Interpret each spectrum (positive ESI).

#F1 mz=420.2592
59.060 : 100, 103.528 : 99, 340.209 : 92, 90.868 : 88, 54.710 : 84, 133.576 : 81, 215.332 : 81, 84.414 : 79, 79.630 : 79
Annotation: Best ion formula, uncertain: C20H38NO8+. A better scan would help confirm this. Some main peaks are unassigned, so the spectrum may be mixed. tR 13.5 min. CE 30.

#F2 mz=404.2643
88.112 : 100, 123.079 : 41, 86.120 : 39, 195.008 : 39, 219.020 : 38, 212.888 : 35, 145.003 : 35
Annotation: Best ion formula, uncertain: C20H38NO7+. A better scan would help confirm this. tR 13.5 min. CE 30.

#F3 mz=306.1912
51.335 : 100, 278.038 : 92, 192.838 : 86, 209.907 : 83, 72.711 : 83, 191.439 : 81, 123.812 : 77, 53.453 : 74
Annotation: Best ion formula, uncertain: C14H28NO6+. A better scan would help confirm this. Some main peaks are unassigned, so the spectrum may be mixed. tR 13.5 min. CE 30.

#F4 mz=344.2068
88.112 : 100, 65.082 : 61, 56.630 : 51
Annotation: Best ion formula, uncertain: C17H30NO6+. This ion alone may not settle the call. Some main peaks are unassigned, so the spectrum may be mixed. The spectrum may be mixed. tR 13.5 min. CE 30.

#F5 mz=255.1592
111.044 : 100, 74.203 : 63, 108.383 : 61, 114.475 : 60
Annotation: Best ion formula, uncertain: C14H23O4+. A better scan would help confirm this. Some main peaks are unassigned, so the spectrum may be mixed. The spectrum may be mixed. tR 13.5 min. CE 30.

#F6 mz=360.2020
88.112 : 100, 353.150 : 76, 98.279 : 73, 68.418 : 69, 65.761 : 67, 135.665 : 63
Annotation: Best ion formula, uncertain: C17H30NO7+. This ion alone may not settle the call. Some main peaks are unassigned, so the spectrum may be mixed. The spectrum may be mixed. tR 13.5 min. CE 30.

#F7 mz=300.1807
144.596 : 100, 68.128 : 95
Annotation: Best ion formula, uncertain: C15H26NO5+. This ion alone may not settle the call. Some main peaks are unassigned, so the spectrum may be mixed. tR 13.5 min. CE 30.

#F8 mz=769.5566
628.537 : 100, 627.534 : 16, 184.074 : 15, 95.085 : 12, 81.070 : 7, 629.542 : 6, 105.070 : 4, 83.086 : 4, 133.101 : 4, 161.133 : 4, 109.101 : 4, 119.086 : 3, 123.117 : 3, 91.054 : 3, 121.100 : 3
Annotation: Composition C43H79NO8P+; not identified further. What was isolated is the M+1 isotope of that ion. tR 13.5 min. CE 30.

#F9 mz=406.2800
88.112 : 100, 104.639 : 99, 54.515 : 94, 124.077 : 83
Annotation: Best ion formula, uncertain: C20H40NO7+. A better scan would help confirm this. Some main peaks are unassigned, so the spectrum may be mixed. The spectrum may be mixed. tR 13.5 min. CE 30.

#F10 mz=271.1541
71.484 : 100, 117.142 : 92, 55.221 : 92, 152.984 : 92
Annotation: Best ion formula, uncertain: C14H23O5+. This ion alone may not settle the call. Some main peaks are unassigned, so the spectrum may be mixed. The spectrum may be mixed. tR 13.5 min. CE 30.

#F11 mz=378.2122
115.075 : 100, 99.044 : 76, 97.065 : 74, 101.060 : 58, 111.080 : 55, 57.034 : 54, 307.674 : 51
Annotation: C17H32NO8+; most likely C17H28O8 as [M+NH4]+. No structure assigned. Estimated probability 0.88. tR 13.6 min. CE 30.
Candidates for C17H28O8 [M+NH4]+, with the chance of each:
- C(OCC(COCC1CO1)(COCC1CO1)COCC1CO1)C1CO1 (0.20)
- CCC(=O)OCC(COC(=O)CC)(COC(=O)CC)COC(=O)CC (0.05)
- none of these (0.75)
Assigned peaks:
- 115.075 C6H11O2+
- 111.080 C7H11O+
- 101.060 C5H9O2+
- 99.044 C5H7O2+
- 97.065 C6H9O+
- 57.034 C3H5O+

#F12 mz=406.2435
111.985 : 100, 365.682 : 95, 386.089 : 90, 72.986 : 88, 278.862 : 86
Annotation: Best ion formula, uncertain: C19H36NO8+. A better scan would help confirm this. Some main peaks are unassigned, so the spectrum may be mixed. tR 13.6 min. CE 30.

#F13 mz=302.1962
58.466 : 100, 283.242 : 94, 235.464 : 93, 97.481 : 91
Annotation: Best ion formula, uncertain: C15H28NO5+. A better scan would help confirm this. Some main peaks are unassigned, so the spectrum may be mixed. tR 13.6 min. CE 30.

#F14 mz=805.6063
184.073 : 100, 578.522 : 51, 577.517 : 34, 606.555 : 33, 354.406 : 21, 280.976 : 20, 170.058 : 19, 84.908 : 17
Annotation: Best ion formula, uncertain: C43H86N2O9P+. Estimated probability 0.59. tR 13.6 min. CE 30.
Assigned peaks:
- 577.517 C37H69O4+
- 184.073 C5H15NO4P+
- 170.058 C4H13NO4P+

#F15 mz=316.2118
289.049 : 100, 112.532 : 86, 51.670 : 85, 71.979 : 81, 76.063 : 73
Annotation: Best ion formula, uncertain: C16H30NO5+. A better scan would help confirm this. Some main peaks are unassigned, so the spectrum may be mixed. The spectrum may be mixed. tR 13.6 min. CE 30.

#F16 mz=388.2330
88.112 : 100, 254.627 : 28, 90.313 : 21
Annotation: Best ion formula, uncertain: C19H34NO7+. This ion alone may not settle the call. Estimated probability 0.73. The spectrum may be mixed. tR 13.6 min. CE 30.
Assigned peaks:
- 88.112 C5H14N+

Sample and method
Species: Caenorhabditis elegans
Instrument: Thermo Orbitrap ID-X Tribrid
This injection: medium: NGM plates with OP50, 51 mM NaCl; genotype: wild type; material: whole worms (day 1 adults); time: day 1 adult; method: positive mode lipidomics, C18; sample source: C.Elegans tissue
Project: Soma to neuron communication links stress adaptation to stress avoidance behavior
